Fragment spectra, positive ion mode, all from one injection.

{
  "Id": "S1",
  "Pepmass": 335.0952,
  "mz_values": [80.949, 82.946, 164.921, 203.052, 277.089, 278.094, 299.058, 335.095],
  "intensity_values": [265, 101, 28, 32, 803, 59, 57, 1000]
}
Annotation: C11H20NaO10+; most likely C11H20O10 as [M+Na]+. No structure assigned. Confidence 0.87. It comes off at 1.0 min.
Assigned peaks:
- 203.052 C6H12NaO6+ (loss of C5H8O4)
- 277.089 C9H18NaO8+ (loss of C2H2O2)
- 335.095 C11H20NaO10+ precursor

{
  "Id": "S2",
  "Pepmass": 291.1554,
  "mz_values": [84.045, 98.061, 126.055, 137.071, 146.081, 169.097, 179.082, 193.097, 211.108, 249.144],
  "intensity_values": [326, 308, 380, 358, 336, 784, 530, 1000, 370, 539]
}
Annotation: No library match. No formula scored well. Fragments with one fitting formula: 146.081 C6H12NO3+, 126.055 C6H8NO2+, 98.061 C5H8NO+, 84.045 C4H6NO+. It comes off at 2.1 min.

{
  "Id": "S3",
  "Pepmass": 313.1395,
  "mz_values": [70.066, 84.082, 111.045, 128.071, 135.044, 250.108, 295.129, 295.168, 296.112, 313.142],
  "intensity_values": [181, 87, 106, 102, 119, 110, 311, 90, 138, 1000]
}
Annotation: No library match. No formula scored well. Precursor loses H2O to 295.129. Fragments with one fitting formula: 128.071 C6H10NO2+, 111.045 C6H7O2+, 84.082 C5H10N+. It comes off at 2.9 min.

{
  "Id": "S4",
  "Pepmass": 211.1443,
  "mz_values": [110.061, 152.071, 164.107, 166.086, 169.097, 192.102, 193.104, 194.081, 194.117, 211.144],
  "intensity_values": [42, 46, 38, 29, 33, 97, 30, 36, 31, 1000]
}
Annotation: The ion is C11H19N2O2+. Confidence 0.96. It comes off at 3.0 min.
Assigned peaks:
- 110.061 C6H8NO+ (loss of C5H11NO)
- 152.071 C8H10NO2+ (loss of C3H9N)
- 164.107 C10H14NO+ (loss of CH5NO)
- 166.086 C9H12NO2+ (loss of C2H7N)
- 169.097 C8H13N2O2+ (loss of C3H6)
- 211.144 C11H19N2O2+ precursor

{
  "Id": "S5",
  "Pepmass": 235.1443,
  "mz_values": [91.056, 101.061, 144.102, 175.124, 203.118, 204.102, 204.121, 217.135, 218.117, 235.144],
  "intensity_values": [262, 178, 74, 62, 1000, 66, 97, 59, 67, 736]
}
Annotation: C13H19N2O2+; most likely C13H18N2O2 as [M+H]+. No structure assigned. Confidence 0.72. It comes off at 3.9 min.
Assigned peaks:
- 144.102 C7H14NO2+ (loss of C6H5N)
- 175.124 C11H15N2+ (loss of C2H4O2)
- 203.118 C12H15N2O+ (loss of CH4O)
- 204.102 C12H14NO2+ (loss of CH5N)
- 217.135 C13H17N2O+ (loss of H2O)
- 235.144 C13H19N2O2+ precursor

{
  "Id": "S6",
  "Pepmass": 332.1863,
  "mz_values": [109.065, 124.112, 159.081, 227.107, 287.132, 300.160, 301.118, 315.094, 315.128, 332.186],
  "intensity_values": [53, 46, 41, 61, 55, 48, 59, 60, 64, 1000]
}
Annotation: Ion formula probably C19H26NO4+. Confidence 0.72. It comes off at 4.5 min.
Assigned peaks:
- 109.065 C7H9O+
- 159.081 C11H11O+ (loss of C8H15NO3)
- 227.107 C15H15O2+ (loss of C4H11NO2)
- 300.160 C18H22NO3+ (loss of CH4O)
- 332.186 C19H26NO4+ precursor

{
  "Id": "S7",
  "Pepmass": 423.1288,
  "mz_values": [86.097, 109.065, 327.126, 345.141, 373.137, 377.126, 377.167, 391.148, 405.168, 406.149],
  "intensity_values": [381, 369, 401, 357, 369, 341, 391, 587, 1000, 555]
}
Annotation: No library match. No formula scored well. Fragments with one fitting formula: 109.065 C7H9O+, 86.097 C5H12N+. It comes off at 4.6 min.

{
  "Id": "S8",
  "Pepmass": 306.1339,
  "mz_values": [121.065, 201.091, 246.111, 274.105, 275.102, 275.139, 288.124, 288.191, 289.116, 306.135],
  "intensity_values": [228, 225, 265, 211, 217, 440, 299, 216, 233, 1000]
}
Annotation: Ion formula probably C16H20NO5+. Confidence 0.82. It comes off at 4.6 min.
Assigned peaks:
- 121.065 C8H9O+ (loss of C8H11NO4)
- 201.091 C13H13O2+ (loss of C3H7NO3)
- 288.124 C16H18NO4+ (loss of H2O)
- 306.135 C16H20NO5+ precursor

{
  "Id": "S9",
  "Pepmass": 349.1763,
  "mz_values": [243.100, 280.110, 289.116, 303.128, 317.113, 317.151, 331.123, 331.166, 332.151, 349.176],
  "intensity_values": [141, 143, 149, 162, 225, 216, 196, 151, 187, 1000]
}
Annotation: Ion formula probably C18H25N2O5+. Confidence 0.56. It comes off at 4.7 min.
Assigned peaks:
- 280.110 C18H16O3+•
- 317.151 C17H21N2O4+ (loss of CH4O)
- 331.166 C18H23N2O4+ (loss of H2O)
- 332.151 C18H22NO5+ (loss of NH3)
- 349.176 C18H25N2O5+ precursor

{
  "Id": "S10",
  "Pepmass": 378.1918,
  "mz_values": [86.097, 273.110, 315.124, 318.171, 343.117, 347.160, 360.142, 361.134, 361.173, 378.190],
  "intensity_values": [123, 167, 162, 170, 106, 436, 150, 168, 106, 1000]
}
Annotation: Likely metal adduct ion. Confidence 0.50. It comes off at 4.8 min.

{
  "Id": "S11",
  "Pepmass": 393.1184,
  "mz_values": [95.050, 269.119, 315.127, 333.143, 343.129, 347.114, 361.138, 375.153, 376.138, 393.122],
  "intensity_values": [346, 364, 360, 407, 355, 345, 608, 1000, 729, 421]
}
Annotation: Ion formula probably C19H21O9+. It comes off at 4.8 min.

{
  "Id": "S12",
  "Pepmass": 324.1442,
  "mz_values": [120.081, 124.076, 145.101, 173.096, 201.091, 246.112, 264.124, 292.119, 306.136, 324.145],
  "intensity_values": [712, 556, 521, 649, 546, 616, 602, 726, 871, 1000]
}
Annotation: The ion is C16H22NO6+. Confidence 1.00. It comes off at 5.0 min.
Assigned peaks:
- 120.081 C8H10N+
- 124.076 C7H10NO+
- 145.101 C11H13+ (loss of C5H9NO6)
- 173.096 C12H13O+ (loss of C4H9NO5)
- 201.091 C13H13O2+ (loss of C3H9NO4)
- 264.124 C14H18NO4+ (loss of C2H4O2)
- 292.119 C15H18NO5+ (loss of CH4O)
- 324.145 C16H22NO6+ precursor

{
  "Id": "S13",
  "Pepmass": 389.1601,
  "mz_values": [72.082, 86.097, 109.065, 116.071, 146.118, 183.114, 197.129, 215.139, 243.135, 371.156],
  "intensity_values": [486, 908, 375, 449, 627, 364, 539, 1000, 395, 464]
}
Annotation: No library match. No formula scored well. Fragments with one fitting formula: 146.118 C7H16NO2+, 116.071 C5H10NO2+, 109.065 C7H9O+, 86.097 C5H12N+. It comes off at 5.1 min.

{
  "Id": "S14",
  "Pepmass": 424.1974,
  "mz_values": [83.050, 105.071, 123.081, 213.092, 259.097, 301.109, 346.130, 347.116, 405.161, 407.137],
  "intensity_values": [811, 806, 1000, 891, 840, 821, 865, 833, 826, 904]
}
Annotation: Ion formula probably C21H30NO8+. Another ion of the same compound would help confirm this. Confidence 0.61. It comes off at 5.2 min.
Assigned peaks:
- 83.050 C5H7O+
- 105.071 C8H9+
- 213.092 C14H13O2+
- 259.097 C15H15O4+ (loss of C6H15NO4)
- 346.130 C18H20NO6+ (loss of C3H10O2)

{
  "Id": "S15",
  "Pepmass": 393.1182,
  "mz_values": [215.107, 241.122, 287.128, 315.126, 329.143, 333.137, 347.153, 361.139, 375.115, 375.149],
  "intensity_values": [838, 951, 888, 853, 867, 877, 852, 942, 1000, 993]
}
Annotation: Ion formula probably C19H21O9+. Possibly formed in the source. Confidence 0.69. It comes off at 5.5 min.
Assigned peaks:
- 215.107 C14H15O2+ (loss of C5H6O7)
- 241.122 C16H17O2+ (loss of C3H4O7)
- 287.128 C17H19O4+ (loss of C2H2O5)

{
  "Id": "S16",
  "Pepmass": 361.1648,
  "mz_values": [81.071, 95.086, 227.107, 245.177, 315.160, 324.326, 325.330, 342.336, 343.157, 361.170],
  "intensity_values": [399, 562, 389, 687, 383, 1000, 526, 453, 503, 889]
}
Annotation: C20H25O6+; most likely C20H24O6 as [M+H]+. No structure assigned. Confidence 0.80. It comes off at 5.9 min.
Assigned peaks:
- 81.071 C6H9+
- 95.086 C7H11+
- 227.107 C15H15O2+ (loss of C5H10O4)
- 315.160 C19H23O4+ (loss of CH2O2)
Structure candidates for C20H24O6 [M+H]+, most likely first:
- 6% Triptolide, CC(C)C12OC1C1OC13C1(C)CCC4=C(COC4=O)C1CC1OC13C2O
- 5% CC(C)C12OC1C13OC1CC1C4=C(CCC1(C)C31OC1C2O)C(=O)OC4
- 89% none of these

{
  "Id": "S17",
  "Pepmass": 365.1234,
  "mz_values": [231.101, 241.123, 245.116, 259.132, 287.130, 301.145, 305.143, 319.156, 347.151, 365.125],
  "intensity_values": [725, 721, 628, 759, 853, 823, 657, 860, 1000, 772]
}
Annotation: Likely calcium adduct ion: CaC13H24N3O5Na+. Confidence 0.63. It comes off at 6.1 min.

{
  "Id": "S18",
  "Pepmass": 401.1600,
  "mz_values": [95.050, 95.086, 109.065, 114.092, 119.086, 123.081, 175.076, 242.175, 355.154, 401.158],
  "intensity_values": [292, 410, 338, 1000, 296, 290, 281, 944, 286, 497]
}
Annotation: Ion formula probably C22H25O7+. Confidence 0.51. It comes off at 6.5 min.
Assigned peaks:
- 95.050 C6H7O+
- 95.086 C7H11+
- 109.065 C7H9O+
- 119.086 C9H11+
- 175.076 C11H11O2+
- 401.158 C22H25O7+ precursor

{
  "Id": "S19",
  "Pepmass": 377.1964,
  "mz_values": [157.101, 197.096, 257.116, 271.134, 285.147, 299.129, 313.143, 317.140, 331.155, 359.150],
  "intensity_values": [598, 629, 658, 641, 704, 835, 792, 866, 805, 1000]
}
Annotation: C21H29O6+; most likely C21H28O6 as [M+H]+. No structure assigned. Confidence 0.81. It comes off at 6.5 min.
Assigned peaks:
- 157.101 C12H13+
- 197.096 C14H13O+ (loss of C7H16O5)
- 271.134 C17H19O3+ (loss of C4H10O3)
- 299.129 C18H19O4+ (loss of C3H10O2)
- 313.143 C19H21O4+ (loss of C2H8O2)
- 317.140 C18H21O5+ (loss of C3H8O)
- 331.155 C19H23O5+ (loss of C2H6O)

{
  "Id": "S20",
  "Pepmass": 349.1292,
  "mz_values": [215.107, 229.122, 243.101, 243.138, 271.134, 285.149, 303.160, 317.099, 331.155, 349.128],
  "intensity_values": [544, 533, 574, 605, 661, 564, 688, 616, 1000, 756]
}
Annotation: Ion formula probably C18H21O7+. Confidence 0.75. It comes off at 6.8 min.
Assigned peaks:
- 215.107 C14H15O2+ (loss of C4H6O5)
- 229.122 C15H17O2+ (loss of C3H4O5)
- 271.134 C17H19O3+ (loss of CH2O4)
- 349.128 C18H21O7+ precursor

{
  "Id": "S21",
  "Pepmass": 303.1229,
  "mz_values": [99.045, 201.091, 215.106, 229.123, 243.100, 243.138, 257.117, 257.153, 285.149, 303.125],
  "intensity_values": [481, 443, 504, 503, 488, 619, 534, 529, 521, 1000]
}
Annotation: The ion is C17H19O5+. Confidence 0.99. It comes off at 6.8 min.
Assigned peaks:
- 99.045 C5H7O2+
- 201.091 C13H13O2+ (loss of C4H6O3)
- 229.123 C15H17O2+ (loss of C2H2O3)
- 303.125 C17H19O5+ precursor

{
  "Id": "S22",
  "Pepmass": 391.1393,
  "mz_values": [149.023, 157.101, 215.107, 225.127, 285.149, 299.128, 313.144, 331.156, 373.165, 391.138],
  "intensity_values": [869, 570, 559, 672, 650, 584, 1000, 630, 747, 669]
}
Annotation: Ion formula probably C20H23O8+. Confidence 0.72. It comes off at 6.8 min.
Assigned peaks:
- 149.023 C8H5O3+
- 157.101 C12H13+
- 215.107 C14H15O2+ (loss of C6H8O6)
- 285.149 C18H21O3+ (loss of C2H2O5)
- 299.128 C18H19O4+ (loss of C2H4O4)
- 313.144 C19H21O4+ (loss of CH2O4)
- 391.138 C20H23O8+ precursor

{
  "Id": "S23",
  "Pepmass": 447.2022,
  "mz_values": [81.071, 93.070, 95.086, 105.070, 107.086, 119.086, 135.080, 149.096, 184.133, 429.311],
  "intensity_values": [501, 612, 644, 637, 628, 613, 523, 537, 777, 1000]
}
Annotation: The ion is C24H31O8+. A better scan would help confirm this. Confidence 0.97. It comes off at 7.4 min.
Assigned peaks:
- 81.071 C6H9+
- 93.070 C7H9+
- 95.086 C7H11+
- 105.070 C8H9+
- 107.086 C8H11+
- 119.086 C9H11+
- 135.080 C9H11O+
- 149.096 C10H13O+

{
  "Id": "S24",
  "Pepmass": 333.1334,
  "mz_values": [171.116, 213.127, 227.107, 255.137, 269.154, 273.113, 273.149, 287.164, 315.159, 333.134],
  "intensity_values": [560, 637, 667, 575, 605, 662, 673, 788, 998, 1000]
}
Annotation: Ion formula probably C18H21O6+. This spectrum alone may not be enough to confirm it. Confidence 0.69. It comes off at 7.5 min.
Assigned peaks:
- 171.116 C13H15+ (loss of C5H6O6)
- 213.127 C15H17O+ (loss of C3H4O5)
- 227.107 C15H15O2+ (loss of C3H6O4)
- 273.113 C16H17O4+ (loss of C2H4O2)
- 333.134 C18H21O6+ precursor

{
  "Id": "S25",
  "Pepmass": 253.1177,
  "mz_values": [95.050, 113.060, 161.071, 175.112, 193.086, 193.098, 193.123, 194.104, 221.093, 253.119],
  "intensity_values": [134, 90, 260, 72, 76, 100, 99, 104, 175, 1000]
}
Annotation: C12H17N2O4+; most likely C12H16N2O4 as [M+H]+. No structure assigned. Confidence 0.78. It comes off at 7.5 min.
Assigned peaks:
- 95.050 C6H7O+ (loss of C6H10N2O3)
- 113.060 C6H9O2+ (loss of C6H8N2O2)
- 161.071 C9H9N2O+ (loss of C3H8O3)
- 193.086 C11H13O3+ (loss of CH4N2O)
- 193.098 C10H13N2O2+ (loss of C2H4O2)
- 221.093 C11H13N2O3+ (loss of CH4O)
- 253.119 C12H17N2O4+ precursor

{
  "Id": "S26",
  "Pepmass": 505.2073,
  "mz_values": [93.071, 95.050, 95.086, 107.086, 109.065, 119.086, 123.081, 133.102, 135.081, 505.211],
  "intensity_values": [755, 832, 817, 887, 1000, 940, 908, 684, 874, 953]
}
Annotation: Ion formula probably C26H33O10+. Confidence 0.82. It comes off at 7.8 min.
Assigned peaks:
- 93.071 C7H9+
- 95.050 C6H7O+
- 95.086 C7H11+
- 107.086 C8H11+
- 109.065 C7H9O+
- 119.086 C9H11+
- 135.081 C9H11O+
- 505.211 C26H33O10+ precursor

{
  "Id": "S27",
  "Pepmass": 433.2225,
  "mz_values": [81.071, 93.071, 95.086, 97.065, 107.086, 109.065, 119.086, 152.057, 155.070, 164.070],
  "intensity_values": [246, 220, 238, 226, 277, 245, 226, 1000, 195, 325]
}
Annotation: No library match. No formula scored well. Fragments with one fitting formula: 119.086 C9H11+, 109.065 C7H9O+, 107.086 C8H11+, 97.065 C6H9O+, 95.086 C7H11+, 93.071 C7H9+, 81.071 C6H9+. It comes off at 8.5 min.

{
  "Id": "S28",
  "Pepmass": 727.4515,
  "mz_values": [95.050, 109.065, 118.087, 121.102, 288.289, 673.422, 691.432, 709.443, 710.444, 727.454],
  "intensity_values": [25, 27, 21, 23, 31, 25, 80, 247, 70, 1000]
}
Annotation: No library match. Tentative formulas, best first: C41H63N2O9+ (score 0.16, explains 87%). Precursor loses H2O to 709.443, 2 H2O to 691.432, 3 H2O to 673.422. Fragments with one fitting formula: 118.087 C5H12NO2+, 109.065 C7H9O+, 95.050 C6H7O+. It comes off at 8.6 min.

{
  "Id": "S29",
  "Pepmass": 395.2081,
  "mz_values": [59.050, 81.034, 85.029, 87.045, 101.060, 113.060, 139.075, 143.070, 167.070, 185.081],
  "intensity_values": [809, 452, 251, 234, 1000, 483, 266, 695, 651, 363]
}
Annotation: Ion formula probably C21H31O7+. Another ion of the same compound would help confirm this. Confidence 0.56. It comes off at 8.6 min.
Assigned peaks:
- 59.050 C3H7O+
- 81.034 C5H5O+
- 85.029 C4H5O2+
- 87.045 C4H7O2+
- 101.060 C5H9O2+
- 113.060 C6H9O2+
- 139.075 C8H11O2+
- 143.070 C7H11O3+
- 167.070 C9H11O3+
- 185.081 C9H13O4+

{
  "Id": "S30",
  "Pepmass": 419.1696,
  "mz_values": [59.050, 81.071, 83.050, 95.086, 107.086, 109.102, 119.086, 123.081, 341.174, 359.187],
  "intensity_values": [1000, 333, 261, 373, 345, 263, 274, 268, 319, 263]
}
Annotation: C22H27O8+; most likely C22H26O8 as [M+H]+. No structure assigned. Confidence 0.72. It comes off at 8.6 min.
Assigned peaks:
- 59.050 C3H7O+
- 81.071 C6H9+
- 83.050 C5H7O+
- 95.086 C7H11+
- 107.086 C8H11+
- 109.102 C8H13+
- 119.086 C9H11+

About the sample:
Source given for the study: environmental samples
Study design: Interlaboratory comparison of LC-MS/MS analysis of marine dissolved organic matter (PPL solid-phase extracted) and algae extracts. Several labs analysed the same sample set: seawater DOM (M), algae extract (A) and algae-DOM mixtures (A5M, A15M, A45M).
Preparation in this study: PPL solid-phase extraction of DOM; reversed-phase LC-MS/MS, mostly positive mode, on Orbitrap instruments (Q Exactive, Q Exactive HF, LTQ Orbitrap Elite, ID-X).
Run details: extract: PPL solid-phase extraction; method: laboratory 12; material: algae extract 15% in marine DOM
Project: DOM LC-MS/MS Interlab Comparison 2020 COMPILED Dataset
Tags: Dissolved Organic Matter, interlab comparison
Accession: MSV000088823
